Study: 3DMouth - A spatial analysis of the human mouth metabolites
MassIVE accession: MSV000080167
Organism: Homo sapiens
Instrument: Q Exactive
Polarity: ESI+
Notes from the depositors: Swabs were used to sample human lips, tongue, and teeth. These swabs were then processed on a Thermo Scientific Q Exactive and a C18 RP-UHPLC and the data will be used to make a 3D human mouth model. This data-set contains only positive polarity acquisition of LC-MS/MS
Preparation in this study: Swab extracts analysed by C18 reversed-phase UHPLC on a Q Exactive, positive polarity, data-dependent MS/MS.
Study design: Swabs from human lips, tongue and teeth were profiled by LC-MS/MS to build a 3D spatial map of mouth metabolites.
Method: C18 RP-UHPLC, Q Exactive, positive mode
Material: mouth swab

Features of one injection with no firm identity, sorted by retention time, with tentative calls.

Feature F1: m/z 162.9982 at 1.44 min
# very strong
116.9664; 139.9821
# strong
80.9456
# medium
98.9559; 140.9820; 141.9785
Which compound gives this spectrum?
Likely inorganic or metal-containing ion.

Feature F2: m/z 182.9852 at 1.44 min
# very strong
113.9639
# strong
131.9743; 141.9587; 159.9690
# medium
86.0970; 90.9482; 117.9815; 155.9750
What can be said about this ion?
Likely inorganic or metal-containing ion.

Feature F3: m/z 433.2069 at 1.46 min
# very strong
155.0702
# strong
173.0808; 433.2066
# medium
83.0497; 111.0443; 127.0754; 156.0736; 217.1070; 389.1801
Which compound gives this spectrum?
[M+H]+ of C20H32O10; best candidate, uncertain: 1,4,7,14,17,20-hexaoxacyclohexacosane-8,13,21,26-tetrone, O=C1CCCCC(=O)OCCOCCOC(=O)CCCCC(=O)OCCOCCO1. Likely class: Carboxylic acids and derivatives.
Peaks: 83.0497 C5H7O+; 111.0443 C6H7O2+; 127.0754 C7H11O2+; 217.1070 C10H17O5+; 389.1801 C18H29O9+ loss of C2H4O; 433.2066 C20H33O10+ (precursor)
Ranked candidates for C20H32O10 [M+H]+: 67% 1,4,7,14,17,20-hexaoxacyclohexacosane-8,13,21,26-tetrone, O=C1CCCCC(=O)OCCOCCOC(=O)CCCCC(=O)OCCOCCO1; 33% none of these

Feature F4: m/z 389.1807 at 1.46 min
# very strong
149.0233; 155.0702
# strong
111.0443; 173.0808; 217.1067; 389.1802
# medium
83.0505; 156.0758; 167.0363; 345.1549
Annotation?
[M+H]+ of C18H28O9; best candidate, uncertain: 1,4,7,14,17-pentaoxacyclotricosane-8,13,18,23-tetrone, O=C1CCCCC(=O)OCCOC(=O)CCCCC(=O)OCCOCCO1.
Peaks: 111.0443 C6H7O2+; 149.0233 C8H5O3+; 217.1067 C10H17O5+; 345.1549 C16H25O8+ loss of C2H4O; 389.1802 C18H29O9+ (precursor)
Ranked candidates for C18H28O9 [M+H]+: 65% 1,4,7,14,17-pentaoxacyclotricosane-8,13,18,23-tetrone, O=C1CCCCC(=O)OCCOC(=O)CCCCC(=O)OCCOCCO1; 35% none of these

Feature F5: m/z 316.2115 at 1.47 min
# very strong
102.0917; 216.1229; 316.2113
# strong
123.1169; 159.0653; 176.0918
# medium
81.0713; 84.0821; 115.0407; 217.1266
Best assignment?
[M+H]+ of C16H29NO5; best candidate, uncertain: COC(=O)CCC(=O)OCCN1C(C)(C)CC(O)CC1(C)C. Likely class: Fatty Acyls.
Peaks: 102.0917 C5H12NO+; 123.1169 C9H15+; 159.0653 C7H11O4+; 176.0918 C7H14NO4+; 216.1229 C10H18NO4+; 316.2113 C16H30NO5+ (precursor)
Ranked candidates for C16H29NO5 [M+H]+: 62% COC(=O)CCC(=O)OCCN1C(C)(C)CC(O)CC1(C)C; 7% C=C(CC(=O)OC)OOCCN1C(C)(C)CC(O)CC1(C)C; 5% COC(=O)CCC(=O)OCCN1C(C)(C)CCC(O)C1(C)C; 26% none of these

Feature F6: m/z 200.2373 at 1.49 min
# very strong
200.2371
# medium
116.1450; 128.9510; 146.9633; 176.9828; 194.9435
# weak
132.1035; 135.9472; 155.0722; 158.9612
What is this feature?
Likely inorganic or metal-containing ion.

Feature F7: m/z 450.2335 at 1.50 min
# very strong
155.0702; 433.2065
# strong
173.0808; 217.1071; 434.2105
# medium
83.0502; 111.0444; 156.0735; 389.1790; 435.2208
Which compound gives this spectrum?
Likely 1,4,7,14,17,20-hexaoxacyclohexacosane-8,13,21,26-tetrone, O=C1CCCCC(=O)OCCOCCOC(=O)CCCCC(=O)OCCOCCO1 (C20H32O10, [M+NH4]+). Likely class: Carboxylic acids and derivatives.
Peaks: 83.0502 C5H7O+; 111.0444 C6H7O2+; 217.1071 C10H17O5+; 433.2065 C20H33O10+ loss of NH3
Ranked candidates for C20H32O10 [M+NH4]+: 74% 1,4,7,14,17,20-hexaoxacyclohexacosane-8,13,21,26-tetrone, O=C1CCCCC(=O)OCCOCCOC(=O)CCCCC(=O)OCCOCCO1; 26% none of these

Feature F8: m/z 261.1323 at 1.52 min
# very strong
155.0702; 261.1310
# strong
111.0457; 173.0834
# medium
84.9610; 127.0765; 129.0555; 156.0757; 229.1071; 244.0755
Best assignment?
Likely magnesium adduct ion: MgC12H19N3O2+.

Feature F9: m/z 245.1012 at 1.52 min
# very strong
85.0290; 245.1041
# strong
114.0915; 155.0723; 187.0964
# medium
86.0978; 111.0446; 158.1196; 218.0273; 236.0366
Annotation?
By mass alone: 111.0446 C6H7O2+, 85.0290 C4H5O2+.

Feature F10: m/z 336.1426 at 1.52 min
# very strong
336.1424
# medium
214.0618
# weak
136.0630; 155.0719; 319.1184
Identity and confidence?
Tentative composition C16H19N5NaO2+. A better scan would help confirm this.
Peaks: 136.0630 C5H6N5+; 214.0618 C11H8N3O2+; 319.1184 C16H16N4NaO2+ loss of NH3; 336.1424 C16H19N5NaO2+ (precursor)

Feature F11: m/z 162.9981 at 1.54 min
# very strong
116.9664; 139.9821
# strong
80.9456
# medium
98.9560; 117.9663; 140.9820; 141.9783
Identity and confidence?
Likely inorganic or metal-containing ion.

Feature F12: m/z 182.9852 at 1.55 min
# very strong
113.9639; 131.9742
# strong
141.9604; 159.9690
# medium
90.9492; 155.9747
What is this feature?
Likely inorganic or metal-containing ion.

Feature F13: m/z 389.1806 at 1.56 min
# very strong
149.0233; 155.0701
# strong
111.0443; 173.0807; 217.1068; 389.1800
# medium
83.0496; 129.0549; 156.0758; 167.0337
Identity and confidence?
[M+H]+ of C18H28O9; best candidate, uncertain: 1,4,7,14,17-pentaoxacyclotricosane-8,13,18,23-tetrone, O=C1CCCCC(=O)OCCOC(=O)CCCCC(=O)OCCOCCO1.
Peaks: 83.0496 C5H7O+; 111.0443 C6H7O2+; 129.0549 C6H9O3+; 149.0233 C8H5O3+; 167.0337 C8H7O4+; 217.1068 C10H17O5+; 389.1800 C18H29O9+ (precursor)
Ranked candidates for C18H28O9 [M+H]+: 65% 1,4,7,14,17-pentaoxacyclotricosane-8,13,18,23-tetrone, O=C1CCCCC(=O)OCCOC(=O)CCCCC(=O)OCCOCCO1; 35% none of these

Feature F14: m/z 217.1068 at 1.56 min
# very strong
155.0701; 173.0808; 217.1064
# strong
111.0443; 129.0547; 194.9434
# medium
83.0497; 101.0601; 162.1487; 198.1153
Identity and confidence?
Likely Lactone G (AA-DEG), O=C1CCCCC(=O)OCCOCCO1 (C10H16O5, [M+H]+). A better scan would help confirm this.
Peaks: 83.0497 C5H7O+; 101.0601 C5H9O2+; 111.0443 C6H7O2+; 129.0547 C6H9O3+ loss of C4H8O2; 217.1064 C10H17O5+ (precursor)
Ranked candidates for C10H16O5 [M+H]+: 70% Lactone G (AA-DEG), O=C1CCCCC(=O)OCCOCCO1; 30% none of these

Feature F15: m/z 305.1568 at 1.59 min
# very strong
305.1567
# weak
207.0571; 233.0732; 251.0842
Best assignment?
Tentative composition C12H26NaO7+. A better scan would help confirm this.

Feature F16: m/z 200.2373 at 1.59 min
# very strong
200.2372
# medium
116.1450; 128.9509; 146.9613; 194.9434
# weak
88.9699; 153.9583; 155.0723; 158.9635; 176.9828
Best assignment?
Likely inorganic or metal-containing ion.

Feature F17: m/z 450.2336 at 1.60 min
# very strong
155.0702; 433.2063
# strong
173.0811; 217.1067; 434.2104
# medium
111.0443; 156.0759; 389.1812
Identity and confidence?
Likely 1,4,7,14,17,20-hexaoxacyclohexacosane-8,13,21,26-tetrone, O=C1CCCCC(=O)OCCOCCOC(=O)CCCCC(=O)OCCOCCO1 (C20H32O10, [M+NH4]+). Likely class: Carboxylic acids and derivatives.
Peaks: 111.0443 C6H7O2+; 217.1067 C10H17O5+; 389.1812 C18H29O9+ loss of C2H7NO; 433.2063 C20H33O10+ loss of NH3
Ranked candidates for C20H32O10 [M+NH4]+: 74% 1,4,7,14,17,20-hexaoxacyclohexacosane-8,13,21,26-tetrone, O=C1CCCCC(=O)OCCOCCOC(=O)CCCCC(=O)OCCOCCO1; 26% none of these

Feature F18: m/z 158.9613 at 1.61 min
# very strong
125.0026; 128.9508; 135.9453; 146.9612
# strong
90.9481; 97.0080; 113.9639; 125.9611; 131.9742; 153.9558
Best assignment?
Likely inorganic or metal-containing ion.

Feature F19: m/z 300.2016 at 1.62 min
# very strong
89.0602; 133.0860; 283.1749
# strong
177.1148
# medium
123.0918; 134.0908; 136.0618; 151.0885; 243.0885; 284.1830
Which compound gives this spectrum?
Likely Hexaethylene glycol, OCCOCCOCCOCCOCCOCCO (C12H26O7, [M+NH4]+). A better scan would help confirm this.
Peaks: 89.0602 C4H9O2+ from *CCOCCO; 283.1749 C12H27O7+ loss of NH3
Ranked candidates for C12H26O7 [M+NH4]+: 74% Hexaethylene glycol, OCCOCCOCCOCCOCCOCCO; 26% none of these

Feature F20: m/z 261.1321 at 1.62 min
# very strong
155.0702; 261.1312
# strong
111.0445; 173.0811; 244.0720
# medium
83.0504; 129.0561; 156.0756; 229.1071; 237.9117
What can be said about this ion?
Likely magnesium adduct ion: MgC12H19N3O2+.

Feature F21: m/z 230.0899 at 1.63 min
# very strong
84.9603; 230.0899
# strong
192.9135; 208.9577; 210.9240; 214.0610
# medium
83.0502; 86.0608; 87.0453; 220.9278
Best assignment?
Composition C10H13N3NaO2+; not identified further. This ion alone may not settle the call. Much of the strong signal is not assigned to this ion.

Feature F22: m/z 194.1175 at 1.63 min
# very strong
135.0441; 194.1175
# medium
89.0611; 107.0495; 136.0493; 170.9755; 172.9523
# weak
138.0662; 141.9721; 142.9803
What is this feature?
Composition C11H16NO2+; not identified further. A better scan would help confirm this.
Peaks: 107.0495 C7H7O+ loss of C4H9NO; 135.0441 C8H7O2+ loss of C3H9N; 194.1175 C11H16NO2+ (precursor)

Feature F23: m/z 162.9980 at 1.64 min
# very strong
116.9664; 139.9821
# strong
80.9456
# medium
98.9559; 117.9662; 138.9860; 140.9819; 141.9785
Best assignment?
Likely inorganic or metal-containing ion.

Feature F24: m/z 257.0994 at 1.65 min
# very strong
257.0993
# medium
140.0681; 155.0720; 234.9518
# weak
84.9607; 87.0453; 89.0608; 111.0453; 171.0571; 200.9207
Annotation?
Composition C10H18NaO6+; not identified further. This ion alone may not settle the call.

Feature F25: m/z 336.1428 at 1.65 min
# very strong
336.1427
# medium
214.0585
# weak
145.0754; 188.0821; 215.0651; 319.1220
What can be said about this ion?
Likely formula C16H19N5O2 ([M+Na]+, ion C16H19N5NaO2+).
Peaks: 188.0821 C10H10N3O+; 214.0585 C9H9N3NaO2+; 336.1427 C16H19N5NaO2+ (precursor)

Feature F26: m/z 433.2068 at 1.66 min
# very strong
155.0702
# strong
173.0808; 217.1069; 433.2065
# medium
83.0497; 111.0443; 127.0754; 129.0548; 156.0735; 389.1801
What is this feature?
[M+H]+ of C20H32O10; best candidate, uncertain: 1,4,7,14,17,20-hexaoxacyclohexacosane-8,13,21,26-tetrone, O=C1CCCCC(=O)OCCOCCOC(=O)CCCCC(=O)OCCOCCO1. Likely class: Carboxylic acids and derivatives.
Peaks: 83.0497 C5H7O+; 111.0443 C6H7O2+; 127.0754 C7H11O2+; 129.0548 C6H9O3+; 217.1069 C10H17O5+; 389.1801 C18H29O9+ loss of C2H4O; 433.2065 C20H33O10+ (precursor)
Ranked candidates for C20H32O10 [M+H]+: 67% 1,4,7,14,17,20-hexaoxacyclohexacosane-8,13,21,26-tetrone, O=C1CCCCC(=O)OCCOCCOC(=O)CCCCC(=O)OCCOCCO1; 33% none of these

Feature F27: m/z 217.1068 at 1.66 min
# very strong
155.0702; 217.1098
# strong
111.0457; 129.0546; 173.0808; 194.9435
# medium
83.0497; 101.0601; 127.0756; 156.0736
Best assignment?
By mass alone: 101.0601 C5H9O2+, 83.0497 C5H7O+.

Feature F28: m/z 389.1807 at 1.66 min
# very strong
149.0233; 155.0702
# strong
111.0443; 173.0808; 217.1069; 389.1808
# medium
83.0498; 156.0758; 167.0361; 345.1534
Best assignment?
[M+H]+ of C18H28O9; best candidate, uncertain: 1,4,7,14,17-pentaoxacyclotricosane-8,13,18,23-tetrone, O=C1CCCCC(=O)OCCOC(=O)CCCCC(=O)OCCOCCO1.
Peaks: 83.0498 C5H7O+; 111.0443 C6H7O2+; 149.0233 C8H5O3+; 217.1069 C10H17O5+; 345.1534 C16H25O8+ loss of C2H4O; 389.1808 C18H29O9+ (precursor)
Ranked candidates for C18H28O9 [M+H]+: 65% 1,4,7,14,17-pentaoxacyclotricosane-8,13,18,23-tetrone, O=C1CCCCC(=O)OCCOC(=O)CCCCC(=O)OCCOCCO1; 35% none of these

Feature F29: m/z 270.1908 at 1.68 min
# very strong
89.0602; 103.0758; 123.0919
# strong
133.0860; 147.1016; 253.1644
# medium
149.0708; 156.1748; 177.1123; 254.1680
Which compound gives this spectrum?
Composition C11H28NO6+; not identified further. Likely class: Organooxygen compounds.
Peaks: 89.0602 C4H9O2+; 103.0758 C5H11O2+; 147.1016 C7H15O3+; 156.1748 C10H22N+; 177.1123 C8H17O4+ loss of C3H11NO2; 253.1644 C11H25O6+ loss of NH3

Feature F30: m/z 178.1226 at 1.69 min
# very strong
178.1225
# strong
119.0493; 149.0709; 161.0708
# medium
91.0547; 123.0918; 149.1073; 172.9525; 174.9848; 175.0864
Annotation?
Tentative composition C11H16NO+.
